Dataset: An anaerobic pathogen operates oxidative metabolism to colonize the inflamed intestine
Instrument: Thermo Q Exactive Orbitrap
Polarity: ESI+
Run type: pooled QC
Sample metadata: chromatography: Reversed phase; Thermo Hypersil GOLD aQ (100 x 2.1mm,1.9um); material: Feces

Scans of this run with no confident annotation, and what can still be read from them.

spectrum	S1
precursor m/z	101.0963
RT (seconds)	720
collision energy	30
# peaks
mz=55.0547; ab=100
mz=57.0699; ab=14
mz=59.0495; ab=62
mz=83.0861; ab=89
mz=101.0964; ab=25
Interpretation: Likely formula C6H12O ([M+H]+, ion C6H13O+).
Peak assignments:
  m/z 101.0964 C6H13O+ (precursor)
  m/z 83.0861 C6H11+ loss of H2O
  m/z 59.0495 C3H7O+ loss of C3H6
  m/z 57.0699 C4H9+ loss of C2H4O
  m/z 55.0547 C4H7+ loss of C2H6O

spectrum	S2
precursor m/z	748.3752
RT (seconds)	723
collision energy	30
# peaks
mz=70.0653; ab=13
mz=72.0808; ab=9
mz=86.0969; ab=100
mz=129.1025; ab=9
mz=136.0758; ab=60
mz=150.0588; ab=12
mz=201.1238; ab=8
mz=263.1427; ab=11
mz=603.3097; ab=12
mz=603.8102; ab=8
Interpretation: Small ions: 136.0758 C8H10NO+, 129.1025 C6H13N2O+, 86.0969 C5H12N+, 72.0808 C4H10N+, 70.0653 C4H8N+. Often a marker: 136.0758 (tyrosine immonium), 86.0969 (leucine or isoleucine immonium); isomers are possible. The spectrum may be mixed.

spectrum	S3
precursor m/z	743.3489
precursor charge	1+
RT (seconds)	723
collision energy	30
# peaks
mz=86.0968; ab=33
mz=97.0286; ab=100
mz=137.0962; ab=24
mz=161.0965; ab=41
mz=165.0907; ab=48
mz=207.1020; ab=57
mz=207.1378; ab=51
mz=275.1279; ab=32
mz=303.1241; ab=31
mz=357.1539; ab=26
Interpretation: Small ions: 137.0962 C9H13O+, 97.0286 C5H5O2+, 86.0968 C5H12N+. Often a marker: 86.0968 (leucine or isoleucine immonium); isomers are possible.

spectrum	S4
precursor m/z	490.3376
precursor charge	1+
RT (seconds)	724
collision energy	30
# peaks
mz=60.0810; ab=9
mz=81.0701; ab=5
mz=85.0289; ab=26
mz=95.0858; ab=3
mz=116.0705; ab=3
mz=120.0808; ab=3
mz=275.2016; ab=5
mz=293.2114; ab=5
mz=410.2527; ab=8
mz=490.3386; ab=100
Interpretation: Tentatively the lipid CAR 18:1;O4 (C25H47NO8, [M+H]+).
Peak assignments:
  m/z 490.3386 C25H48NO8+ (precursor)
  m/z 120.0808 C8H10N+
  m/z 116.0705 C5H10NO2+
  m/z 95.0858 C7H11+
  m/z 85.0289 C4H5O2+
  m/z 81.0701 C6H9+
  m/z 60.0810 C3H10N+

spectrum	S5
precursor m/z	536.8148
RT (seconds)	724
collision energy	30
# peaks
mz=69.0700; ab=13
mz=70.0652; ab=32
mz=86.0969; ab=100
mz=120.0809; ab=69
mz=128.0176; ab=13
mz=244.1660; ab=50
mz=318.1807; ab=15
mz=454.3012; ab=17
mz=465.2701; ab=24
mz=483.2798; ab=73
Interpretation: Small ions: 120.0809 C8H10N+, 86.0969 C5H12N+, 70.0652 C4H8N+, 69.0700 C5H9+. Often a marker: 120.0809 (phenylalanine immonium), 86.0969 (leucine or isoleucine immonium), 70.0652 (proline immonium); isomers are possible.

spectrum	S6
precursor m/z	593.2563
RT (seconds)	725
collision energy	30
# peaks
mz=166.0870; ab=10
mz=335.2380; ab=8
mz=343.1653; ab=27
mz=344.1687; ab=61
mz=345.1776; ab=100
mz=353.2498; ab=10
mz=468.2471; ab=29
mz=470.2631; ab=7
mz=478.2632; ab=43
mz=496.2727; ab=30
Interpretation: Not annotated. The spectrum may be mixed.

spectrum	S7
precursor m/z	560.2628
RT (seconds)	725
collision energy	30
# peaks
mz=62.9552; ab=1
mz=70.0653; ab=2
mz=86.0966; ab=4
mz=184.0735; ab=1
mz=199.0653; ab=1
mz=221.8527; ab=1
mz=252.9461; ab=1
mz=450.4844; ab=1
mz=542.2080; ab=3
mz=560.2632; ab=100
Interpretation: Small ions: 86.0966 C5H12N+, 70.0653 C4H8N+. Often a marker: 70.0653 (proline immonium); isomers are possible.

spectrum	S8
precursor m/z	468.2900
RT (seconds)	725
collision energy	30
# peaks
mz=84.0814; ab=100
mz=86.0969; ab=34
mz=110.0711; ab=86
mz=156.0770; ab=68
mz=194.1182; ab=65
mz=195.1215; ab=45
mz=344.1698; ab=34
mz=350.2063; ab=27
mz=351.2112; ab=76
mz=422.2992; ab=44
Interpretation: Small ions: 156.0770 C6H10N3O2+, 110.0711 C5H8N3+, 86.0969 C5H12N+, 84.0814 C5H10N+. Often a marker: 110.0711 (histidine immonium), 86.0969 (leucine or isoleucine immonium), 84.0814 (lysine or pipecolate immonium); isomers are possible.

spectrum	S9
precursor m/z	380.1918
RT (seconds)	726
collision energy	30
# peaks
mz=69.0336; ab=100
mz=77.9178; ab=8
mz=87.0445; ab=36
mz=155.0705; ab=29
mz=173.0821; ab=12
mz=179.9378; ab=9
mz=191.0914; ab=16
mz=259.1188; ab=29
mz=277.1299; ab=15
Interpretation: Likely CC(O)CC(=O)OC(C)CC(=O)OC(C)CC(=O)OC(C)CC(=O)O (C16H26O9, [M+NH4]+). Likely class: Carboxylic acids and derivatives.
Peak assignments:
  m/z 259.1188 C12H19O6+
  m/z 191.0914 C8H15O5+
  m/z 155.0705 C8H11O3+
  m/z 87.0445 C4H7O2+
  m/z 69.0336 C4H5O+
Structure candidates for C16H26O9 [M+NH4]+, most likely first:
  CC(O)CC(=O)OC(C)CC(=O)OC(C)CC(=O)OC(C)CC(=O)O (0.78)
  other (0.22)

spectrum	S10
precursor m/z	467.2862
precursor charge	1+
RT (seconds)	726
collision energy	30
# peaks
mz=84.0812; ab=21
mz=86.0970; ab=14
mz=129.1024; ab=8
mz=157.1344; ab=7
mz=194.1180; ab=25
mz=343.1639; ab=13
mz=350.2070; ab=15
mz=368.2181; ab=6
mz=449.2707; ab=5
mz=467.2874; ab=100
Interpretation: Candidate ion formulas, none certain: C23H39N4O6+ (59% of fragment height). Small ions: 129.1024 C6H13N2O+, 86.0970 C5H12N+, 84.0812 C5H10N+. Often a marker: 86.0970 (leucine or isoleucine immonium), 84.0812 (lysine or pipecolate immonium); isomers are possible.

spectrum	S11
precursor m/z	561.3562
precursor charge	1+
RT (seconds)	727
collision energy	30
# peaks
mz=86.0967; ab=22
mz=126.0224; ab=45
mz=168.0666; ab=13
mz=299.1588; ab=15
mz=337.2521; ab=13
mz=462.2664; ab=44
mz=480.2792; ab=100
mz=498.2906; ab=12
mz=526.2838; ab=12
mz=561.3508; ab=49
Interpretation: Small ions: 86.0967 C5H12N+.

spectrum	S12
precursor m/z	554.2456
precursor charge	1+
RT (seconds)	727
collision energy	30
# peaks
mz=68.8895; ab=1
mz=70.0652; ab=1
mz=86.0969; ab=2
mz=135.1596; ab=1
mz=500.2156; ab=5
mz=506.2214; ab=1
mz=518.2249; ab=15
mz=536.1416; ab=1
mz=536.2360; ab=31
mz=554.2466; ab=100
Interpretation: Candidate ion formulas, none certain: C34H37NO4P+ (78% of fragment height). Mass differences fit H2O to 536.2360, 2 H2O to 518.2249.

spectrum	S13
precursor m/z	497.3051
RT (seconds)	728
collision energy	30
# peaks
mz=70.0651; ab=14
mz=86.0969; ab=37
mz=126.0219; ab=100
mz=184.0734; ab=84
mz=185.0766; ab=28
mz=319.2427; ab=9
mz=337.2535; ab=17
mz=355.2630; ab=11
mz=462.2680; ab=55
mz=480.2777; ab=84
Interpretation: Tentative composition C23H47NO8P+. The selected precursor is its M+1 isotope peak.

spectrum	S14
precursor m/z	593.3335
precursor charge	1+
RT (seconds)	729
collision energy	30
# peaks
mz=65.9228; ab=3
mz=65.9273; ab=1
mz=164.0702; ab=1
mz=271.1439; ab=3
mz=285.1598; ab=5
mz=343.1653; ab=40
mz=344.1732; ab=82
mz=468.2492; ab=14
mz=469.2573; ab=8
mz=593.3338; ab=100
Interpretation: Likely formula C33H44N4O6 ([M+H]+, ion C33H45N4O6+). Likely class: Tetrapyrroles and derivatives.
Peak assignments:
  m/z 593.3338 C33H45N4O6+ (precursor)
  m/z 468.2492 C26H34N3O5+
  m/z 344.1732 C19H24N2O4+•
  m/z 343.1653 C19H23N2O4+
  m/z 285.1598 C17H21N2O2+
Structure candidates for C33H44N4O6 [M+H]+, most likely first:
  CCC1=C(C)C(Cc2[nH]c(C=C3N=C(CC4NC(=O)C(C)C4CC)C(C)=C3CCC(=O)O)c(CCC(=O)O)c2C)NC1=O (in silico) (0.16)
  other (0.84)

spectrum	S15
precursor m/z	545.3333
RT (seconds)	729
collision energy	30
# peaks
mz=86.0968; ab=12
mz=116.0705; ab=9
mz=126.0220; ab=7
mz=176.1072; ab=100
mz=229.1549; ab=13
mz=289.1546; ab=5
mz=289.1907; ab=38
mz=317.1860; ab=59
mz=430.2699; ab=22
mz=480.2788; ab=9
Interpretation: Likely formula C29H44N4O6 ([M+H]+, ion C29H45N4O6+).
Peak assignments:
  m/z 430.2699 C24H36N3O4+
  m/z 317.1860 C18H25N2O3+
  m/z 289.1907 C17H25N2O2+
  m/z 289.1546 C16H21N2O3+
  m/z 229.1549 C11H21N2O3+
  m/z 176.1072 C11H14NO+
  m/z 116.0705 C5H10NO2+
  m/z 86.0968 C5H12N+

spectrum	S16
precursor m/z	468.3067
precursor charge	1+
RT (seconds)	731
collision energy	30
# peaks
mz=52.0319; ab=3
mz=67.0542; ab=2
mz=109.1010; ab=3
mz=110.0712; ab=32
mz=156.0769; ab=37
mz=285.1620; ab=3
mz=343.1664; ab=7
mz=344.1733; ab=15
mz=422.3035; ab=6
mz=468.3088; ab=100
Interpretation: Tentative composition C24H42N3O6+. A better scan would help confirm this.
Peak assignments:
  m/z 468.3088 C24H42N3O6+ (precursor)
  m/z 156.0769 C6H10N3O2+
  m/z 110.0712 C5H8N3+
  m/z 109.1010 C8H13+
  m/z 67.0542 C5H7+

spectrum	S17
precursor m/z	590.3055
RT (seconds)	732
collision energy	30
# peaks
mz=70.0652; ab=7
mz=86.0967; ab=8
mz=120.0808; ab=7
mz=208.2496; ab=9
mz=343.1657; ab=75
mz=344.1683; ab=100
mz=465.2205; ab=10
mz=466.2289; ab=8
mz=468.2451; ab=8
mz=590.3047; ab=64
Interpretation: [M+H]+ of C33H40N4O6; best candidate, uncertain: C=CC1=C(C)C(CC2=NC(=Cc3[nH]c(CC4NC(=O)C(C)=C4CC)c(C)c3CCC(=O)O)C(CCC(=O)O)=C2C)NC1=O. The selected precursor is its M+1 isotope peak.

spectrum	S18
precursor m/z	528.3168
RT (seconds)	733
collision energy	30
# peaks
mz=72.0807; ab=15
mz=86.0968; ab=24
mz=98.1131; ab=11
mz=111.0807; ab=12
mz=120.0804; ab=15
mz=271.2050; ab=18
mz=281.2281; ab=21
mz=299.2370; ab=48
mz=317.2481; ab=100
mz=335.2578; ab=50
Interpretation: Tentative composition C27H46NO9+. The call may need more than this one scan.
Peak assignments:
  m/z 335.2578 C21H35O3+
  m/z 317.2481 C21H33O2+
  m/z 299.2370 C21H31O+
  m/z 271.2050 C19H27O+
  m/z 111.0807 C7H11O+

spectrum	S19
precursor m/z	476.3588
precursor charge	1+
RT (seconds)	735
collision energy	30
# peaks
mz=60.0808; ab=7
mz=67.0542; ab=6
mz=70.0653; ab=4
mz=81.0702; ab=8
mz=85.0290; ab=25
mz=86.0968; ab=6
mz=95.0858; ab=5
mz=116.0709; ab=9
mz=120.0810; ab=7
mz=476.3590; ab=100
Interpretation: Tentatively the lipid CAR 18:0;O3 (C25H49NO7, [M+H]+).
Peak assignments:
  m/z 476.3590 C25H50NO7+ (precursor)
  m/z 120.0810 C8H10N+
  m/z 116.0709 C5H10NO2+
  m/z 95.0858 C7H11+
  m/z 86.0968 C5H12N+
  m/z 85.0290 C4H5O2+
  m/z 81.0702 C6H9+
  m/z 70.0653 C4H8N+
  m/z 67.0542 C5H7+
  m/z 60.0808 C3H10N+

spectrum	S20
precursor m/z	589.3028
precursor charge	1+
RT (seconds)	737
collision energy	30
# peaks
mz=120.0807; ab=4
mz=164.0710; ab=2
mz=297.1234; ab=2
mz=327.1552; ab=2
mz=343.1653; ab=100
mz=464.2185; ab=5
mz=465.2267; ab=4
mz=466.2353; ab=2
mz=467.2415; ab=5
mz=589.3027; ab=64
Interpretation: [M+H]+ of C33H40N4O6; best candidate, uncertain: C=CC1=C(C)C(CC2=NC(=Cc3[nH]c(CC4NC(=O)C(C)=C4CC)c(C)c3CCC(=O)O)C(CCC(=O)O)=C2C)NC1=O.
Peak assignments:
  m/z 589.3027 C33H41N4O6+ (precursor)
  m/z 464.2185 C26H30N3O5+
  m/z 343.1653 C19H23N2O4+
Structure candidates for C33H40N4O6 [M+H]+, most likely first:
  C=CC1=C(C)C(CC2=NC(=Cc3[nH]c(CC4NC(=O)C(C)=C4CC)c(C)c3CCC(=O)O)C(CCC(=O)O)=C2C)NC1=O (0.61)
  other (0.39)

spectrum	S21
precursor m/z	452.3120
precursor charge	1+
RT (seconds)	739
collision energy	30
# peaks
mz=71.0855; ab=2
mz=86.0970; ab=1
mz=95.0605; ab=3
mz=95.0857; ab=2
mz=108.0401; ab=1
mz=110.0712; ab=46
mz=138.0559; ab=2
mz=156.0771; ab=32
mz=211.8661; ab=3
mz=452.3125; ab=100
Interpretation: Tentative composition C24H42N3O5+. The call may need more than this one scan.
Peak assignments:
  m/z 452.3125 C24H42N3O5+ (precursor)
  m/z 156.0771 C6H10N3O2+
  m/z 138.0559 C7H8NO2+
  m/z 110.0712 C5H8N3+
  m/z 95.0605 C5H7N2+
Structure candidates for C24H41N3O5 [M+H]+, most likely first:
  O=C(O)CCCCCCCCCCCCCCCCC(=O)NC(Cc1cnc[nH]1)C(=O)O (in silico) (0.06)
  O=C(CCCCCCCC1OC1CCCCCCCCO)NC(Cc1cnc[nH]1)C(=O)O (in silico) (0.04)
  other (0.90)

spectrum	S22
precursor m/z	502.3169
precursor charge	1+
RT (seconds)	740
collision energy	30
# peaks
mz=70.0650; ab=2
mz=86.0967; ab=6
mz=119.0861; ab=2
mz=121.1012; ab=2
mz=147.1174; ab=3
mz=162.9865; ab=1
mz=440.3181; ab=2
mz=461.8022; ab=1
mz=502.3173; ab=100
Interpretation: Tentative composition C29H44NO6+. A better scan would help confirm this.
Peak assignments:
  m/z 502.3173 C29H44NO6+ (precursor)
  m/z 147.1174 C11H15+
  m/z 121.1012 C9H13+
  m/z 119.0861 C9H11+
  m/z 86.0967 C5H12N+
  m/z 70.0650 C4H8N+
Structure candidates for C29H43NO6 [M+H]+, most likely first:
  Delaminomycin A, CCC(O)C(C)C=CC=CC(O)CC1C=CC2CC(C)CC(C)C2C1(C)C(O)=C1C(=O)NC(O)C1=O (0.10)
  C=C1CCC2C(C)(COC(C)=O)C(OC(C)=O)CCC2(C)C1CC(NC1CCCC1)C1=CCOC1=O (0.03)
  other (0.87)

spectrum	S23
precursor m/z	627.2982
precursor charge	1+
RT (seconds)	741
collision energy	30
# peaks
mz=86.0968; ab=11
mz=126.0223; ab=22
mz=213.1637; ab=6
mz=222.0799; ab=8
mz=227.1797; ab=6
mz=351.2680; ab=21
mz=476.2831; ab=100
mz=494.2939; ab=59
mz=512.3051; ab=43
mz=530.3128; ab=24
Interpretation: Likely formula C27H47NO10S2 ([M+NH4]+, ion C27H51N2O10S2+).

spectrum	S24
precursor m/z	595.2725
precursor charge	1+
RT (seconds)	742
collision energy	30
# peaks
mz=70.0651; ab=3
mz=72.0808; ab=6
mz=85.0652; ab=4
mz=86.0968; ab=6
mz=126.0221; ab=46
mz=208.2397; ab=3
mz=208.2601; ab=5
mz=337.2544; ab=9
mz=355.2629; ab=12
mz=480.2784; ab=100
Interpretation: Likely formula C26H43NO9S2 ([M+NH4]+, ion C26H47N2O9S2+).

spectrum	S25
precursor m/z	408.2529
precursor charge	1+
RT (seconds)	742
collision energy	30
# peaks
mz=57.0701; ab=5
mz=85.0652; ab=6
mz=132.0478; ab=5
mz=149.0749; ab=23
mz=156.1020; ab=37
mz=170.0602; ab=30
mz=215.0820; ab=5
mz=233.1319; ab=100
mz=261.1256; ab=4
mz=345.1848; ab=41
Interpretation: Small ions: 156.1020 C8H14NO2+, 85.0652 C5H9O+, 57.0701 C4H9+.

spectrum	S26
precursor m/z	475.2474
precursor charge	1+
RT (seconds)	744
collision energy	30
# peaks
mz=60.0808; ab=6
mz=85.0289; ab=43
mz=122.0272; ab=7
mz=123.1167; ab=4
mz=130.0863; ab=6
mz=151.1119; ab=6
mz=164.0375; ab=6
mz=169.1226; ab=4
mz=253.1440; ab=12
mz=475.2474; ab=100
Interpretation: Likely formula C22H38N2O7S ([M+H]+, ion C22H39N2O7S+).
Peak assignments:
  m/z 475.2474 C22H39N2O7S+ (precursor)
  m/z 253.1440 C14H21O4+
  m/z 169.1226 C10H17O2+
  m/z 164.0375 C5H10NO3S+
  m/z 151.1119 C10H15O+
  m/z 130.0863 C6H12NO2+
  m/z 123.1167 C9H15+
  m/z 122.0272 C3H8NO2S+
  m/z 85.0289 C4H5O2+
  m/z 60.0808 C3H10N+
Structure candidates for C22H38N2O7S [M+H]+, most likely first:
  CCCCCC=CC(CC(=O)OC(CC(=O)[O-])C[N+](C)(C)C)SCC(NC(C)=O)C(=O)O (in silico) (0.15)
  other (0.85)

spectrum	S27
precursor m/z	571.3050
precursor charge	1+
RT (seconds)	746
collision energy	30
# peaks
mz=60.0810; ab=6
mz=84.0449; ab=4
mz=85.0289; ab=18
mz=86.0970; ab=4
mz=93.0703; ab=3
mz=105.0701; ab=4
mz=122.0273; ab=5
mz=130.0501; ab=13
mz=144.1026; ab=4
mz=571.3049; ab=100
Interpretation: Tentative composition C28H47N2O8S+. Another ion of the same compound would help confirm this.
Peak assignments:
  m/z 571.3049 C28H47N2O8S+ (precursor)
  m/z 144.1026 C7H14NO2+
  m/z 130.0501 C5H8NO3+
  m/z 122.0273 C3H8NO2S+
  m/z 105.0701 C8H9+
  m/z 93.0703 C7H9+
  m/z 86.0970 C5H12N+
  m/z 85.0289 C4H5O2+
  m/z 84.0449 C4H6NO+
  m/z 60.0810 C3H10N+

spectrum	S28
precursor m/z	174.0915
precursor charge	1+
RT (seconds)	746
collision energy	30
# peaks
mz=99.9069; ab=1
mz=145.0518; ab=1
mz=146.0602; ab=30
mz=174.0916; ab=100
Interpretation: Likely formula C11H11NO ([M+H]+, ion C11H12NO+).
Peak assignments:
  m/z 174.0916 C11H12NO+ (precursor)
  m/z 146.0602 C9H8NO+ loss of C2H4

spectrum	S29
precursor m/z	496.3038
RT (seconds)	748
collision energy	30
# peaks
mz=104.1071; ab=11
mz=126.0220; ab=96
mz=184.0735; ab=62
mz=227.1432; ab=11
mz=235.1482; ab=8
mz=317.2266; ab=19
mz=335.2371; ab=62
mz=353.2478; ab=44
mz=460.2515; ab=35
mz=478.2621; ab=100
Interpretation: Likely formula C23H46NO8P ([M+H]+, ion C23H47NO8P+). The spectrum may be mixed.

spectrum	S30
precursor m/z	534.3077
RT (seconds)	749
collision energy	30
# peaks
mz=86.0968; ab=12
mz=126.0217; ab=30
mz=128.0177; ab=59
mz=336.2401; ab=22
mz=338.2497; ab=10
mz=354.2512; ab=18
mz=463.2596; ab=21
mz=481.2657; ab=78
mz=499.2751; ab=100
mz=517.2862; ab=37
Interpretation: Small ions: 86.0968 C5H12N+.

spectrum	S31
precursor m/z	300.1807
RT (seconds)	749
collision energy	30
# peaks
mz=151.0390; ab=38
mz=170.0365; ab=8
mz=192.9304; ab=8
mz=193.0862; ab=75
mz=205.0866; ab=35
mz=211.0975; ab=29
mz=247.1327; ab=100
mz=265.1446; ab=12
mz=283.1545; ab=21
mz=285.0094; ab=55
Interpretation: Tentative composition C15H26NO5+.
Peak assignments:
  m/z 283.1545 C15H23O5+ loss of NH3
  m/z 265.1446 C15H21O4+ loss of H2O + NH3
  m/z 247.1327 C15H19O3+ loss of 2 H2O + NH3
  m/z 211.0975 C11H15O4+ loss of C4H11NO
  m/z 205.0866 C12H13O3+ loss of C3H13NO2
  m/z 151.0390 C8H7O3+

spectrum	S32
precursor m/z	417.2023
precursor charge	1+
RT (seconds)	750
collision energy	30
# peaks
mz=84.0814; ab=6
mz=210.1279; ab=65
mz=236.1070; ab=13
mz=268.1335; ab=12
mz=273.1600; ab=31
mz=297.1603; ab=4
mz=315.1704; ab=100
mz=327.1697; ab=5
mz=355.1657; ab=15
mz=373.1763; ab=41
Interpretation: Tentative composition C22H29N2O6+.
Peak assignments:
  m/z 373.1763 C20H25N2O5+ loss of C2H4O
  m/z 355.1657 C20H23N2O4+ loss of C2H6O2
  m/z 327.1697 C19H23N2O3+ loss of C3H6O3
  m/z 315.1704 C18H23N2O3+
  m/z 297.1603 C18H21N2O2+
  m/z 273.1600 C16H21N2O2+
  m/z 268.1335 C17H18NO2+
  m/z 236.1070 C16H14NO+
  m/z 210.1279 C15H16N+
  m/z 84.0814 C5H10N+

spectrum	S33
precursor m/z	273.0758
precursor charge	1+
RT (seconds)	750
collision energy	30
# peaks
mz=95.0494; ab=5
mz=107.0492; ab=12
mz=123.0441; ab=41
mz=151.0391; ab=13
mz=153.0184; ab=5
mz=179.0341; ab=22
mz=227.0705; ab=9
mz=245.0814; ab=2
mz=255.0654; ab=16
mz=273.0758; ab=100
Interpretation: [M+H]+ of C15H12O5; best candidate, uncertain: BIDD:ER0071, O=C1c2c(O)cc(O)cc2OCC1c1ccc(O)cc1.
Peak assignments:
  m/z 273.0758 C15H13O5+ (precursor)
  m/z 255.0654 C15H11O4+ loss of H2O
  m/z 245.0814 C14H13O4+ loss of CO
  m/z 227.0705 C14H11O3+ loss of CH2O2
  m/z 179.0341 C9H7O4+ loss of C6H6O
  m/z 153.0184 C7H5O4+
  m/z 151.0391 C8H7O3+
  m/z 123.0441 C7H7O2+
  m/z 107.0492 C7H7O+
  m/z 95.0494 C6H7O+
Structure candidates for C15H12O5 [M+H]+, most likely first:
  BIDD:ER0071, O=C1c2c(O)cc(O)cc2OCC1c1ccc(O)cc1 (0.53)
  6-Hydroxydihydrodaidzein, O=C1c2cc(O)c(O)cc2OCC1c1ccc(O)cc1 (0.18)
  8-Hydroxydihydrodaidzein, O=C1c2ccc(O)c(O)c2OCC1c1ccc(O)cc1 (0.05)
  7,8-dihydroxy-3-(4-hydroxyphenyl)-3,4-dihydrochromen-2-one, O=C1Oc2c(ccc(O)c2O)CC1c1ccc(O)cc1 (0.04)
  other (0.20)

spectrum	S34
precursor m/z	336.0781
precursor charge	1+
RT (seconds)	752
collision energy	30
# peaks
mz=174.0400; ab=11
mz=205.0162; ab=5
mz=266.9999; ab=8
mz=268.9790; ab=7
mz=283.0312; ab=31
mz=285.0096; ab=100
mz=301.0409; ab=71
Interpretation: Reads as siloxane background ion.
